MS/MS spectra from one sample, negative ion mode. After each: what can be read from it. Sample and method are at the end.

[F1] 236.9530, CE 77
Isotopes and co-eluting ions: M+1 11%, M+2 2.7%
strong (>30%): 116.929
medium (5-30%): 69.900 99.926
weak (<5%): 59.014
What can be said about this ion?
Reads as inorganic or metal-containing ion. A better scan would help confirm this. Estimated probability 0.78. RT 18.1 min.

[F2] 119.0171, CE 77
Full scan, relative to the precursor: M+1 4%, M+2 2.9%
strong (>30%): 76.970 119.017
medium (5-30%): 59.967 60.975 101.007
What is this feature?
Best ion formula, uncertain: C4H7O2S-. Class: Sulfonyls. Estimated probability 0.51. RT 18.1 min.
Peaks: 60.975 CHOS- loss of C3H6O; 76.970 CHO2S- loss of C3H6; 101.007 C4H5OS- loss of H2O; 119.017 C4H7O2S- precursor

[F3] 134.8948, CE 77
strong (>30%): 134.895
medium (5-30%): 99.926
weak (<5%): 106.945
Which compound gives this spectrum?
Reads as inorganic or metal-containing ion. A better scan would help confirm this. Estimated probability 0.78. RT 18.2 min.

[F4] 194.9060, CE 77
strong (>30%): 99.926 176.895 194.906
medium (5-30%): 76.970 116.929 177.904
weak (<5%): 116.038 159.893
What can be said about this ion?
Reads as inorganic or metal-containing ion. Estimated probability 0.80. RT 18.1 min.

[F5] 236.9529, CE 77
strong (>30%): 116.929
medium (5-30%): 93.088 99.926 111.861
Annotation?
Reads as inorganic or metal-containing ion. Estimated probability 0.65. RT 18.2 min.

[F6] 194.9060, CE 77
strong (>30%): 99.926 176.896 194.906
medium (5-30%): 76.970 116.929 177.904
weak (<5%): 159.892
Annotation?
Reads as inorganic or metal-containing ion. Estimated probability 0.80. RT 18.2 min.

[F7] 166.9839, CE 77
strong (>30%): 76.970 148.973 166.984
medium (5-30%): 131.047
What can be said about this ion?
Best ion formula, uncertain: C4H7O3S2-. A better scan would help confirm this. Estimated probability 0.87. RT 18.2 min.
Ranked candidates for C4H8O3S2 [M-H]-: 5% 2,3-bis(sulfanyl)oxolane-2,4-diol, OC1COC(O)(S)C1S; 4% CSS(=O)(=O)C=CCO (in silico); 3% 2-hydroxy-2-(2-sulfanylethylsulfanyl)acetic acid, O=C(O)C(O)SCCS; 88% other
Peaks: 76.970 CHO2S- loss of C3H6OS; 148.973 C4H5O2S2- loss of H2O; 166.984 C4H7O3S2- precursor

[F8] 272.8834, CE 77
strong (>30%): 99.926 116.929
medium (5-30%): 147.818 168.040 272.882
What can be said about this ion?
Reads as inorganic or metal-containing ion. Estimated probability 0.65. RT 18.2 min.

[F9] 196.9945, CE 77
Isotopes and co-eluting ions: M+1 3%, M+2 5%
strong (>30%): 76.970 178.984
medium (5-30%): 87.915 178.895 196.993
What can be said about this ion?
Reads as inorganic or metal-containing ion. A better scan would help confirm this. Estimated probability 0.78. RT 18.2 min.

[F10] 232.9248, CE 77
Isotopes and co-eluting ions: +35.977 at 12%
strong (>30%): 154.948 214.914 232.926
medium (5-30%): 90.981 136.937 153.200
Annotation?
Reads as inorganic or metal-containing ion. Estimated probability 0.80. RT 18.1 min.

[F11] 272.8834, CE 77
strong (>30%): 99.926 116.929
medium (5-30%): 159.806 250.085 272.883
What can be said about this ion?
Reads as inorganic or metal-containing ion. Estimated probability 0.65. RT 18.1 min.

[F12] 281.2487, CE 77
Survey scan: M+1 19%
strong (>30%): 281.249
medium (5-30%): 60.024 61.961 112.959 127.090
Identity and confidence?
Ion formula C18H33O2-; adduct and structure open. RT 18.2 min.

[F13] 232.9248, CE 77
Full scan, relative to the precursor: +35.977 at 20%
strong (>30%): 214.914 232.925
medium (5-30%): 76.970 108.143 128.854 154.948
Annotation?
Reads as inorganic or metal-containing ion. Estimated probability 0.65. RT 18.2 min.

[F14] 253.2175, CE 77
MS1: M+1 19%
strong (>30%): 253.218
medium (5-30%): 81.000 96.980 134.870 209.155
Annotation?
C16H29O2-; most likely C16H30O2 as [M-H]-. No structure assigned. RT 18.2 min.

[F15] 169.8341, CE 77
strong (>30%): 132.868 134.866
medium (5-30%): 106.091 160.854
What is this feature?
Reads as inorganic or metal-containing ion. Estimated probability 0.80. RT 18.2 min.

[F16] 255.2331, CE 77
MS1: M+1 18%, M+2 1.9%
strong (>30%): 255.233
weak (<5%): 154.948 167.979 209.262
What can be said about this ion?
Ion formula C16H31O2-; adduct and structure open. RT 18.2 min.

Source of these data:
Organism or sample type: Escherichia coli
Instrument: Thermo Orbitrap Exploris 240
Material: bacterial cell pellet
Dose: 4x MIC
Time: 2 h
Strain: clinical isolate
Dataset: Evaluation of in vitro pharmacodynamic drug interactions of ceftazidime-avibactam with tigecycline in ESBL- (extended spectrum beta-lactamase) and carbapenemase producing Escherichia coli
